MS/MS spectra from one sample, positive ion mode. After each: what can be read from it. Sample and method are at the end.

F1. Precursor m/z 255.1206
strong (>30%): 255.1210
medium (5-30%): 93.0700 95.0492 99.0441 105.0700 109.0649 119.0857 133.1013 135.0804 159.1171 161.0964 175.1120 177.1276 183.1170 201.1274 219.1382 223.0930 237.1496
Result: Tentative composition C11H20NaO5+. The call may need more than this one scan. RT = 157 s.
Assigned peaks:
- 255.1210 C11H20NaO5+ (precursor)
- 161.0964 C11H13O+
- 119.0857 C9H11+
- 109.0649 C7H9O+
- 105.0700 C8H9+
- 99.0441 C5H7O2+
- 95.0492 C6H7O+
- 93.0700 C7H9+

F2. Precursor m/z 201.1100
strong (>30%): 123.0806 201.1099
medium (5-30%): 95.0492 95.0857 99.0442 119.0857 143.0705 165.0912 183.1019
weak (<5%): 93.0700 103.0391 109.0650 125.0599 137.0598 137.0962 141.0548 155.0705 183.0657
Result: Low-mass fragments fit 155.0705 C8H11O3+, 143.0705 C7H11O3+, 141.0548 C7H9O3+, 125.0599 C7H9O2+. Formula candidates: C8H18NaO4+ (62% of fragment height). RT = 158 s

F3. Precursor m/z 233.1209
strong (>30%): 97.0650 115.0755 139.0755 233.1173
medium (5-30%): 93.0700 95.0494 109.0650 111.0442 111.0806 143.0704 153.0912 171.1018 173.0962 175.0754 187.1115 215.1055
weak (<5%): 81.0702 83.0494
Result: Formula candidates: C11H21O3S+ (76% of fragment height). If C11H21O3S+: fragment formulas: 171.1018 C9H15O3+, 153.0912 C9H13O2+, 143.0704 C7H11O3+, 139.0755 C8H11O2+, 115.0755 C6H11O2+, 111.0806 C7H11O+, 111.0442 C6H7O2+, 109.0650 C7H9O+, 97.0650 C6H9O+, 95.0494 C6H7O+, 93.0700 C7H9+, 83.0494 C5H7O+, 81.0702 C6H9+. RT = 163 s

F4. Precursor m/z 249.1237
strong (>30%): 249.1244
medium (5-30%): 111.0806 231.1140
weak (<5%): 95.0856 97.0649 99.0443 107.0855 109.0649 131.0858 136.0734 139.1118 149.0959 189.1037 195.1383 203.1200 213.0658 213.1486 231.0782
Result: Tentative composition C13H17N2O3+. RT = 163 s.
Assigned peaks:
- 249.1244 C13H17N2O3+ (precursor)
- 139.1118 C9H15O+
- 131.0858 C10H11+
- 111.0806 C7H11O+
- 109.0649 C7H9O+
- 107.0855 C8H11+
- 99.0443 C5H7O2+
- 97.0649 C6H9O+
- 95.0856 C7H11+

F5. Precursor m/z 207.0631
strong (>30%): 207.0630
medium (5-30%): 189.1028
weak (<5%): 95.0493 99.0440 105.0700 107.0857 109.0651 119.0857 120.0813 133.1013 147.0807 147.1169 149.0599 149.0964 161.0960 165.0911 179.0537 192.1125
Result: Low-mass fragments fit 109.0651 C7H9O+, 107.0857 C8H11+, 105.0700 C8H9+, 99.0440 C5H7O2+, 95.0493 C6H7O+. RT = 164 s

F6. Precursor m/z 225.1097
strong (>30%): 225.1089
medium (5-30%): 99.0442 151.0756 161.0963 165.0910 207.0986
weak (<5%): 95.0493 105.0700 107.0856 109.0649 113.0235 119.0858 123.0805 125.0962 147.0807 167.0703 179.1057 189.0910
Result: C10H18NaO4+; most likely C10H18O4 as [M+Na]+. No structure assigned. RT = 166 s.
Assigned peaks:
- 225.1089 C10H18NaO4+ (precursor)
- 207.0986 C10H16NaO3+
- 165.0910 C10H13O2+
- 151.0756 C9H11O2+
- 147.0807 C10H11O+
- 125.0962 C8H13O+
- 119.0858 C9H11+
- 113.0235 C5H5O3+
- 109.0649 C7H9O+
- 107.0856 C8H11+
- 105.0700 C8H9+
- 99.0442 C5H7O2+
- 95.0493 C6H7O+

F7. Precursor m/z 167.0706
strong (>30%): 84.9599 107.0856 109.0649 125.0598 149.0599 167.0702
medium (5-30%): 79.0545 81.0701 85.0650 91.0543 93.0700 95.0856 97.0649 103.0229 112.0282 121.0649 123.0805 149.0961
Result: C9H11O3+; most likely C9H10O3 as [M+H]+. No structure assigned. RT = 167 s.
Assigned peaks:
- 167.0702 C9H11O3+ (precursor)
- 149.0599 C9H9O2+
- 125.0598 C7H9O2+
- 121.0649 C8H9O+
- 109.0649 C7H9O+
- 97.0649 C6H9O+
- 95.0856 C7H11+
- 93.0700 C7H9+
- 91.0543 C7H7+
- 85.0650 C5H9O+
- 81.0701 C6H9+
- 79.0545 C6H7+

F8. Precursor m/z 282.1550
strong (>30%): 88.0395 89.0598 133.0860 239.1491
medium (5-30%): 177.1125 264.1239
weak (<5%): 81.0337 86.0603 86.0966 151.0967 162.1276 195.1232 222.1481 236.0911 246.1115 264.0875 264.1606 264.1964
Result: [M+H]+ of C11H23NO7; best candidate, uncertain: NC(=O)OCCOCCOCCOCCOCCO. Likely class: Carboxylic acids and derivatives. RT = 169 s.
Assigned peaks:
- 239.1491 C10H23O6+
- 195.1232 C8H19O5+
- 177.1125 C8H17O4+
- 151.0967 C6H15O4+
- 89.0598 C4H9O2+
- 88.0395 C3H6NO2+
- 86.0966 C5H12N+
- 86.0603 C4H8NO+
- 81.0337 C5H5O+
Chance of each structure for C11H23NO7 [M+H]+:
- NC(=O)OCCOCCOCCOCCOCCO, p=0.67
- not listed, p=0.33

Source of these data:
Source given for the study: environmental samples
Instrument: Q Exactive
Preparation in this study: DOM solid-phase extracted on PPL cartridges, eluted with methanol; LC-MS on Q Exactive.
Material: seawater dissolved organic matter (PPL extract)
Extract: PPL solid-phase extraction, methanol
Setting: water depth 25 m
Title: DOM - Patagonia Fjord
Accession: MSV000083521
